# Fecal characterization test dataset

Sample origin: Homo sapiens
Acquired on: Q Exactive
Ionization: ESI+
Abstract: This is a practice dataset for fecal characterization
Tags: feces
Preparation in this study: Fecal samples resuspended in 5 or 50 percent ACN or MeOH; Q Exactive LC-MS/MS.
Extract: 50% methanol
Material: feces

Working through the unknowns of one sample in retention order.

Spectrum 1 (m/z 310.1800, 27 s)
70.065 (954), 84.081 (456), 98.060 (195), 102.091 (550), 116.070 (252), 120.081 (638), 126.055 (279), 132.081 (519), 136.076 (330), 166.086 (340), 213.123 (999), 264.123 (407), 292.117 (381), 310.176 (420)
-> Low-mass fragments fit 136.076 C8H10NO+, 132.081 C9H10N+, 126.055 C6H8NO2+, 120.081 C8H10N+, 116.070 C5H10NO2+, 102.091 C5H12NO+, 98.060 C5H8NO+, 84.081 C5H10N+, 70.065 C4H8N+. Commonly read as 136.076 (tyrosine immonium), 120.081 (phenylalanine immonium), 84.081 (lysine or pipecolate immonium), though other structures fit.

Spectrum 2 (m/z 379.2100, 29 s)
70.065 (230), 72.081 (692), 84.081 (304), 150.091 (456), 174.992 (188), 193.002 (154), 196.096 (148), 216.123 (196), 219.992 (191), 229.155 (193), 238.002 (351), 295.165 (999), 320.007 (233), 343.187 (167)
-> Low-mass fragments fit 150.091 C9H12NO+, 84.081 C5H10N+, 72.081 C4H10N+, 70.065 C4H8N+. Commonly read as 84.081 (lysine or pipecolate immonium), 70.065 (proline immonium), though other structures fit.

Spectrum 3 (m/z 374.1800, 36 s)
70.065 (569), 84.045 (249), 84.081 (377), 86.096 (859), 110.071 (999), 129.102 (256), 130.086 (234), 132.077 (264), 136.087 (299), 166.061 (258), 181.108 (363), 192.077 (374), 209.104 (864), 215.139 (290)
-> Likely CC(N)C(=O)NC(Cc1cnc[nH]1)C(=O)NC(Cc1ccccc1)C(=O)O or a close isomer (C18H23N5O4, [M+H]+).
Possible structures for C18H23N5O4 [M+H]+ (probability): CC(N)C(=O)NC(Cc1cnc[nH]1)C(=O)NC(Cc1ccccc1)C(=O)O: 0.72; other: 0.28
Annotated peaks: 215.139 C10H19N2O3+ (loss of C8H5N3O); 209.104 C9H13N4O2+ (loss of C9H11NO2); 192.077 C9H10N3O2+ (loss of C9H14N2O2); 181.108 C8H13N4O+ (loss of C10H11NO3); 166.061 C7H8N3O2+; 136.087 C7H10N3+; 132.077 C4H10N3O2+; 130.086 C6H12NO2+; 129.102 C6H13N2O+; 110.071 C5H8N3+; 86.096 C5H12N+; 84.081 C5H10N+; 84.045 C4H6NO+; 70.065 C4H8N+

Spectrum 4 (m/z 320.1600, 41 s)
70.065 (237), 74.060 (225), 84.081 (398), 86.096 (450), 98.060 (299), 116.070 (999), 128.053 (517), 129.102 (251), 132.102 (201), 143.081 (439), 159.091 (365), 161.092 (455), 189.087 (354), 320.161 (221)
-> Tentative composition C16H22N3O4+. This spectrum alone may not be enough to confirm it.
Possible structures for C16H21N3O4 [M+H]+ (probability): Gly-Phe-Pro, NCC(=O)NC(Cc1ccccc1)C(=O)N1CCCC1C(=O)O: 0.07; Gly-Pro-Phe, NCC(=O)N1CCCC1C(=O)NC(Cc1ccccc1)C(=O)O: 0.03; other: 0.90
Annotated peaks: 320.161 C16H22N3O4+ precursor; 189.087 C7H13N2O4+ (loss of C9H9N); 161.092 C6H13N2O3+ (loss of C10H9NO); 159.091 C10H11N2+ (loss of C6H11NO4); 143.081 C6H11N2O2+ (loss of C10H11NO2); 132.102 C6H14NO2+ (loss of C10H8N2O2); 129.102 C6H13N2O+ (loss of C10H9NO3); 116.070 C5H10NO2+; 98.060 C5H8NO+; 86.096 C5H12N+; 84.081 C5H10N+; 74.060 C3H8NO+; 70.065 C4H8N+

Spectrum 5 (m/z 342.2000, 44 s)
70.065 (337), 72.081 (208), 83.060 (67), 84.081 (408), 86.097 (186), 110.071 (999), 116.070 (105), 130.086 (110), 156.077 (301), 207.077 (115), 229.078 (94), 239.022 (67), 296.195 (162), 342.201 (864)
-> Ranked ion formulas (unconfirmed): C20H28N3S+ 0.39. Losses from the precursor: CH2O2 to 296.195. Low-mass fragments fit 130.086 C6H12NO2+, 116.070 C5H10NO2+, 110.071 C5H8N3+, 86.097 C5H12N+, 84.081 C5H10N+, 83.060 C4H7N2+, 72.081 C4H10N+, 70.065 C4H8N+. Commonly read as 110.071 (histidine immonium), 86.097 (leucine or isoleucine immonium), 84.081 (lysine or pipecolate immonium), though other structures fit.

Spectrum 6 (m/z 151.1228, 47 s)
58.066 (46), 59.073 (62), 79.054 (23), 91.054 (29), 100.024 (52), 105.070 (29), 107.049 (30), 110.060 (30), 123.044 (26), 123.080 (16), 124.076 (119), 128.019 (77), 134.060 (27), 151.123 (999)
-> Tentative composition C9H15N2+. This spectrum alone may not be enough to confirm it.

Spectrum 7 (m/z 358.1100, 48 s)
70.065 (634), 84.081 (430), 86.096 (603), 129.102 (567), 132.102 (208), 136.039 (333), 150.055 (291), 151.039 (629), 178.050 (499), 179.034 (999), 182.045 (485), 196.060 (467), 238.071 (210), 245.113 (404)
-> Low-mass fragments fit 132.102 C6H14NO2+, 129.102 C6H13N2O+, 86.096 C5H12N+, 84.081 C5H10N+, 70.065 C4H8N+. Commonly read as 86.096 (leucine or isoleucine immonium), 84.081 (lysine or pipecolate immonium), 70.065 (proline immonium), though other structures fit.

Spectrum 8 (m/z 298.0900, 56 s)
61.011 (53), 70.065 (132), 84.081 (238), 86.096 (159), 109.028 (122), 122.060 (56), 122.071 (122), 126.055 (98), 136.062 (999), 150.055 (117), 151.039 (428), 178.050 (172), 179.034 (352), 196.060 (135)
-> Low-mass fragments fit 136.062 C5H6N5+, 126.055 C6H8NO2+, 122.071 C6H8N3+, 122.060 C7H8NO+, 109.028 C6H5O2+, 86.096 C5H12N+, 84.081 C5H10N+, 70.065 C4H8N+. Commonly read as 136.062 (protonated adenine), 86.096 (leucine or isoleucine immonium), 84.081 (lysine or pipecolate immonium), though other structures fit.

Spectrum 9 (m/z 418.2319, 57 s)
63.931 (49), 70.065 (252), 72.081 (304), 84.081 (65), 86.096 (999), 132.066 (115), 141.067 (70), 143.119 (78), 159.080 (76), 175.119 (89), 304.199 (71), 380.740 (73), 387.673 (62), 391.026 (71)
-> Low-mass fragments fit 132.066 C5H10NO3+, 86.096 C5H12N+, 84.081 C5H10N+, 72.081 C4H10N+, 70.065 C4H8N+. Commonly read as 86.096 (leucine or isoleucine immonium), 70.065 (proline immonium), though other structures fit.

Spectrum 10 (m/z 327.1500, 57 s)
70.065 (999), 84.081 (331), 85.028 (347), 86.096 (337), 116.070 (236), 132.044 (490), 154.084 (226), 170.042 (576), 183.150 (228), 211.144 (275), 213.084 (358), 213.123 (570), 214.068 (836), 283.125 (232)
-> Low-mass fragments fit 116.070 C5H10NO2+, 86.096 C5H12N+, 85.028 C4H5O2+, 84.081 C5H10N+, 70.065 C4H8N+. Commonly read as 86.096 (leucine or isoleucine immonium), 84.081 (lysine or pipecolate immonium), 70.065 (proline immonium), though other structures fit.

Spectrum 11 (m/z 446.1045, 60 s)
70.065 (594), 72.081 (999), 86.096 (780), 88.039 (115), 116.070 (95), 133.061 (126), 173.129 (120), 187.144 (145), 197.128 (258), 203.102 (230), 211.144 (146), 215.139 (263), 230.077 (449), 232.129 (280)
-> Ranked ion formulas (unconfirmed): C17H24N3O7S2+ 0.46; C16H20N3O12+ 0.09. Low-mass fragments fit 173.129 C8H17N2O2+, 116.070 C5H10NO2+, 88.039 C3H6NO2+, 86.096 C5H12N+, 72.081 C4H10N+, 70.065 C4H8N+. Commonly read as 86.096 (leucine or isoleucine immonium), 70.065 (proline immonium), though other structures fit.

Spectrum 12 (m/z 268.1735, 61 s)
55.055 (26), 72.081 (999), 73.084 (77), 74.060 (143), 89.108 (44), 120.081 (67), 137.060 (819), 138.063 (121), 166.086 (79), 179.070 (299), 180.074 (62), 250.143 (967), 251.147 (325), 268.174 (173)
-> Tentatively COc1cc(CCC(=O)NCCCCN)ccc1O (C14H22N2O3, [M+H]+). What was isolated is the M+1 isotope of that ion.

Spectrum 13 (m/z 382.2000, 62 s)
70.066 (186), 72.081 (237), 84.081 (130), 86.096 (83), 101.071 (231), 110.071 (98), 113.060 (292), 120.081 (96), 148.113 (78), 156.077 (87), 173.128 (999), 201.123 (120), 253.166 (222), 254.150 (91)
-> Low-mass fragments fit 173.128 C8H17N2O2+, 120.081 C8H10N+, 113.060 C6H9O2+, 110.071 C5H8N3+, 101.071 C4H9N2O+, 86.096 C5H12N+, 84.081 C5H10N+, 72.081 C4H10N+, 70.066 C4H8N+. Commonly read as 70.066 (proline immonium), though other structures fit.

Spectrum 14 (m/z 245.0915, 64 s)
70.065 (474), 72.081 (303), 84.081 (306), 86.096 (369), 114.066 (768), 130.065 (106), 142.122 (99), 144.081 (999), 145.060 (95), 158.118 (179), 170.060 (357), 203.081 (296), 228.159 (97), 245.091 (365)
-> Tentative composition C13H13N2O3+. This spectrum alone may not be enough to confirm it.
Annotated peaks: 245.091 C13H13N2O3+ precursor; 203.081 C11H11N2O2+ (loss of C2H2O); 170.060 C11H8NO+ (loss of C2H5NO2); 145.060 C5H9N2O3+ (loss of C8H4); 144.081 C10H10N+ (loss of C3H3NO3); 130.065 C9H8N+ (loss of C4H5NO3); 70.065 C4H8N+ (loss of C9H5NO3)

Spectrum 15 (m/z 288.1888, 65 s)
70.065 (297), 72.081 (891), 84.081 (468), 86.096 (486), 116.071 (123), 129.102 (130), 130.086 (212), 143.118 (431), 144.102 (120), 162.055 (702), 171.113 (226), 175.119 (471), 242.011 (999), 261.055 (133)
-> Low-mass fragments fit 86.096 C5H12N+, 84.081 C5H10N+, 72.081 C4H10N+, 70.065 C4H8N+. Commonly read as 86.096 (leucine or isoleucine immonium), 84.081 (lysine or pipecolate immonium), 70.065 (proline immonium), though other structures fit.

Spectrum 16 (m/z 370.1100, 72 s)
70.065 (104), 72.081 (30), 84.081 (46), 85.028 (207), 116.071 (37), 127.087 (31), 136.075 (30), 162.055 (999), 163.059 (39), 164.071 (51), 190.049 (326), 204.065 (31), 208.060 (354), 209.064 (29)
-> Ranked ion formulas (unconfirmed): C14H21NNaO9+ 0.54. The first would be C14H21NO9 as [M+Na]+. Under C14H21NNaO9+: assigned ions: 208.060 C10H10NO4+, 190.049 C10H8NO3+, 164.071 C9H10NO2+, 162.055 C9H8NO2+, 85.028 C4H5O2+, 84.081 C5H10N+, 70.065 C4H8N+.

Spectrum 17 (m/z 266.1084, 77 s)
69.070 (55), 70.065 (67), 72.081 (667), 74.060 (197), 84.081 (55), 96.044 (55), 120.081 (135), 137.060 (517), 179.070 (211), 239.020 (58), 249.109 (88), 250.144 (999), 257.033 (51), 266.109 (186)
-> Not annotated.

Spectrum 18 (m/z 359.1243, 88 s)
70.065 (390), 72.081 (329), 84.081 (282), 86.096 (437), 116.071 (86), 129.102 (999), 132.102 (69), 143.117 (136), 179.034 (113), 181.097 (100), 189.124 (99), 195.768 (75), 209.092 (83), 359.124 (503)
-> Ranked ion formulas (unconfirmed): C18H19N2O6+ 0.20. Low-mass fragments fit 143.117 C7H15N2O+, 132.102 C6H14NO2+, 129.102 C6H13N2O+, 116.071 C5H10NO2+, 86.096 C5H12N+, 84.081 C5H10N+, 72.081 C4H10N+, 70.065 C4H8N+. Commonly read as 86.096 (leucine or isoleucine immonium), 84.081 (lysine or pipecolate immonium), 70.065 (proline immonium), though other structures fit.

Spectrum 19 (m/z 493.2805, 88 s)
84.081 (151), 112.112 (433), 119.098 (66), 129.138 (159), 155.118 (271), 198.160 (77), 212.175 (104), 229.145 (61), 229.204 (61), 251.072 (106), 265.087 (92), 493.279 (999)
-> Tentatively O=C1C2c3cc(ccc3OC2c2ccc(O)cc2)C2CC(O)=NCCCN1CCCCNCCCN2 or a related isomer (C28H36N4O4, [M+H]+). Likely class: 2-arylbenzofuran flavonoids.
Possible structures for C28H36N4O4 [M+H]+ (probability): O=C1C2c3cc(ccc3OC2c2ccc(O)cc2)C2CC(O)=NCCCN1CCCCNCCCN2: 0.36; O=C1CC2NCCCNCCCCN(CCCN1)C(=O)C1c3c(cccc32)OC1c1ccc(O)cc1: 0.12; O=C1CC2NCCCNCCCCN(CCCN1)C(=O)C=Cc1ccc(O)c(c1)Oc1ccc2cc1: 0.09; O=C1CC2NCCCCNCCCN(CCCN1)C(=O)C1c3cc2ccc3OC1c1ccc(O)cc1: 0.06; other: 0.37
Annotated peaks: 493.279 C28H37N4O4+ precursor; 265.087 C17H13O3+; 229.145 C13H17N4+; 212.175 C11H22N3O+; 198.160 C10H20N3O+; 155.118 C8H15N2O+; 129.138 C7H17N2+; 112.112 C7H14N+; 84.081 C5H10N+

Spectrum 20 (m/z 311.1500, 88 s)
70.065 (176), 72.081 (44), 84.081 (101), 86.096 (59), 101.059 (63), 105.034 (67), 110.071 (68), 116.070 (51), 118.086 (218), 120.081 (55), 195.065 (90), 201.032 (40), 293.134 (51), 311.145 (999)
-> Ranked ion formulas (unconfirmed): C17H19N4O2+ 0.88. The first would be C17H18N4O2 as [M+H]+. Under C17H19N4O2+: fragment formulas: 120.081 C8H10N+, 118.086 C5H12NO2+, 116.070 C5H10NO2+, 110.071 C5H8N3+, 105.034 C7H5O+, 101.059 C5H9O2+, 86.096 C5H12N+, 84.081 C5H10N+, 72.081 C4H10N+, 70.065 C4H8N+.

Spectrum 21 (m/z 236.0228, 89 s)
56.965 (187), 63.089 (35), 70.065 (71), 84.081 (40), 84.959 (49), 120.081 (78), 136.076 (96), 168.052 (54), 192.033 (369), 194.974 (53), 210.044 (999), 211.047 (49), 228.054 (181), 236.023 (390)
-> Likely calcium adduct ion: CaC9H10NO4+.

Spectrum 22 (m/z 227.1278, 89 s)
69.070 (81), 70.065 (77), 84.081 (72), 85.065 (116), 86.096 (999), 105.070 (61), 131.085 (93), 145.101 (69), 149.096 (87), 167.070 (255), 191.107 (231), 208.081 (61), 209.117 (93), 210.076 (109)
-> Losses from the precursor: 2 H2O to 191.107. Low-mass fragments fit 149.096 C10H13O+, 105.070 C8H9+, 86.096 C5H12N+, 85.065 C5H9O+, 84.081 C5H10N+, 70.065 C4H8N+, 69.070 C5H9+. Commonly read as 86.096 (leucine or isoleucine immonium), though other structures fit.

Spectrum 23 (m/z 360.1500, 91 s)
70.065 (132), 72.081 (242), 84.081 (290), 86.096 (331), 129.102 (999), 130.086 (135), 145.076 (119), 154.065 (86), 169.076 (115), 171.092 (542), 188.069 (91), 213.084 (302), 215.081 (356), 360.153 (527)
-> Low-mass fragments fit 171.092 C11H11N2+, 145.076 C9H9N2+, 130.086 C6H12NO2+, 129.102 C6H13N2O+, 86.096 C5H12N+, 84.081 C5H10N+, 72.081 C4H10N+, 70.065 C4H8N+. Commonly read as 86.096 (leucine or isoleucine immonium), 84.081 (lysine or pipecolate immonium), though other structures fit.

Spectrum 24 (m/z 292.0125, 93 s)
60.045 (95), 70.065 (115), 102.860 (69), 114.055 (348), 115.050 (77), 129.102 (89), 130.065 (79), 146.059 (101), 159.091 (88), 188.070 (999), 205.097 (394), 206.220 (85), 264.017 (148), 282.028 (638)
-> Losses from the precursor: CO to 264.017. Low-mass fragments fit 114.055 C5H8NO2+, 70.065 C4H8N+, 60.045 C2H6NO+.

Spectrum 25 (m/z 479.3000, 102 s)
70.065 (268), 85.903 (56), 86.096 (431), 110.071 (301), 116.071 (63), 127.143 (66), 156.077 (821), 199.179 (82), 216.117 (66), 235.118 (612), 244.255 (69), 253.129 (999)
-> Low-mass fragments fit 156.077 C6H10N3O2+, 116.071 C5H10NO2+, 110.071 C5H8N3+, 86.096 C5H12N+, 70.065 C4H8N+. Commonly read as 110.071 (histidine immonium), 86.096 (leucine or isoleucine immonium), 70.065 (proline immonium), though other structures fit.

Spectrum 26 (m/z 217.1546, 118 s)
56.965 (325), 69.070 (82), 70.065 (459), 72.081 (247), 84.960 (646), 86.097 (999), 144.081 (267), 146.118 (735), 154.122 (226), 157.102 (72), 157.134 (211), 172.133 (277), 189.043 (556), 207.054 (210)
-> Tentative composition C10H21N2O3+. A better scan would help confirm this.
Annotated peaks: 172.133 C9H18NO2+ (loss of CH3NO); 157.134 C8H17N2O+ (loss of C2H4O2); 154.122 C9H16NO+ (loss of CH5NO2); 146.118 C7H16NO2+ (loss of C3H5NO); 86.097 C5H12N+ (loss of C5H9NO3); 72.081 C4H10N+ (loss of C6H11NO3); 70.065 C4H8N+ (loss of C6H13NO3); 69.070 C5H9+ (loss of C5H12N2O3)

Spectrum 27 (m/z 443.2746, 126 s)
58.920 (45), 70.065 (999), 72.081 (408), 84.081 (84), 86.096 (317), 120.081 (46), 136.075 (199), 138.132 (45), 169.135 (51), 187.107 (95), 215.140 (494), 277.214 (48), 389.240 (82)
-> Low-mass fragments fit 136.075 C8H10NO+, 86.096 C5H12N+, 84.081 C5H10N+, 72.081 C4H10N+, 70.065 C4H8N+. Commonly read as 136.075 (tyrosine immonium), 86.096 (leucine or isoleucine immonium), 70.065 (proline immonium), though other structures fit.

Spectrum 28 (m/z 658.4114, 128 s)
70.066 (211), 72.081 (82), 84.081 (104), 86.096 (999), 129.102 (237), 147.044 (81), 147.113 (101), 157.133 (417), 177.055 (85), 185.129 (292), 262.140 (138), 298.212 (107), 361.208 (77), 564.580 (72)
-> Low-mass fragments fit 157.133 C8H17N2O+, 147.113 C6H15N2O2+, 129.102 C6H13N2O+, 86.096 C5H12N+, 84.081 C5H10N+, 72.081 C4H10N+, 70.066 C4H8N+. Commonly read as 86.096 (leucine or isoleucine immonium), 70.066 (proline immonium), though other structures fit.

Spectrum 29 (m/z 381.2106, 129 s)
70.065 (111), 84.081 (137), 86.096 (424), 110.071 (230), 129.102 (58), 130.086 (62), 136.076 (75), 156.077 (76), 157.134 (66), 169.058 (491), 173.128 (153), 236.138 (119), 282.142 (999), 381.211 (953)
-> C16H30N4NaO5+; most likely C16H30N4O5 as [M+Na]+. No structure assigned.
Possible structures for C16H30N4O5 [M+Na]+ (probability): Ile-Gln-Val, CCC(C)C(N)C(=O)NC(CCC(N)=O)C(=O)NC(C(=O)O)C(C)C: 0.14; Leu-Gln-Val, CC(C)CC(N)C(=O)NC(CCC(N)=O)C(=O)NC(C(=O)O)C(C)C: 0.03; other: 0.83
Annotated peaks: 381.211 C16H30N4NaO5+ precursor; 282.142 C11H21N3NaO4+ (loss of C5H9NO); 236.138 C10H19N3NaO2+ (loss of C6H11NO3); 173.128 C8H17N2O2+; 169.058 C5H10N2NaO3+; 157.134 C8H17N2O+; 156.077 C6H10N3O2+; 136.076 C8H10NO+; 130.086 C6H12NO2+; 129.102 C6H13N2O+; 110.071 C5H8N3+; 86.096 C5H12N+; 84.081 C5H10N+; 70.065 C4H8N+
